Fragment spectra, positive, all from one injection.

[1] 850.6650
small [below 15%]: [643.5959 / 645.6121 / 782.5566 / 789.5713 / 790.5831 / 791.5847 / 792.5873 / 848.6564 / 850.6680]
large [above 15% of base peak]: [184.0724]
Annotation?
C50H93NO7P+; most likely C50H92NO7P as [M+H]+. No structure assigned. It comes off at 13.2 min.

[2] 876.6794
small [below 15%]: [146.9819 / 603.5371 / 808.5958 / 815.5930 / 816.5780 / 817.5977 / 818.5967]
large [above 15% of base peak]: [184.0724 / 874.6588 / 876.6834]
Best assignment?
Likely the lipid PC O-44:6 (C52H94NO7P, [M+H]+). It comes off at 13.2 min.
Peaks:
876.6834 C52H95NO7P+ precursor
818.5967 C48H85NO7P+ (C4H10 lost)

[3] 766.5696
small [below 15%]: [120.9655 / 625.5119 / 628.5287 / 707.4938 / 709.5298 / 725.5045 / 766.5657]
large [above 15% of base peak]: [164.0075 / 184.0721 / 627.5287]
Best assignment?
Ion formula probably C44H81NO7P+. Class: Glycerophospholipids. It comes off at 13.2 min.
Peaks:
707.4938 C41H72O7P+ (C3H9N lost)
628.5287 C40H70NO4+ (C4H11O3P lost)
627.5287 C41H71O4+ (C3H10NO3P lost)

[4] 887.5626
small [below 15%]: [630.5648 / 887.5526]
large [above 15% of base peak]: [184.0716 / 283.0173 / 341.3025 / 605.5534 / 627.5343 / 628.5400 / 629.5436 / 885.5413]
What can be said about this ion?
Tentatively the lipid PI 36:1 (C45H85O13P, [M+Na]+). This scan alone may not settle the call. It comes off at 13.3 min.
Peaks:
887.5526 C45H85NaO13P+ precursor
627.5343 C41H71O4+
341.3025 C21H41O3+
283.0173 C6H13NaO9P+

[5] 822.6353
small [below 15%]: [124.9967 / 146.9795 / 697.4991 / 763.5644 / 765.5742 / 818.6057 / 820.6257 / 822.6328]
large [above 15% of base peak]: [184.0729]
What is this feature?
Tentatively the lipid PC O-40:5 (C48H88NO7P, [M+H]+). This scan alone may not settle the call. It comes off at 13.3 min.
Peaks:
822.6328 C48H89NO7P+ precursor
765.5742 C45H82O7P+ (C3H7N lost)

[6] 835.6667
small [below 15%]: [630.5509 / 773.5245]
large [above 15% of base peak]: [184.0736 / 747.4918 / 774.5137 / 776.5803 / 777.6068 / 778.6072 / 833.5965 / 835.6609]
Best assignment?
Likely the lipid SM 44:5;O2 (C49H91N2O6P, [M+H]+). It comes off at 13.3 min.

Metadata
Organism: Homo sapiens
Acquired on: maXis
Study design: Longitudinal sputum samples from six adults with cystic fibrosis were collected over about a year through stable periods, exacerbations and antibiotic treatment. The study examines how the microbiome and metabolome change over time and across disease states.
Extract: ethyl acetate and methanol
Method: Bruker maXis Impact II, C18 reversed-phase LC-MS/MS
Material: sputum
Clinical group: cystic fibrosis
Dataset: Longitudinal CF Sputum Samples
MassIVE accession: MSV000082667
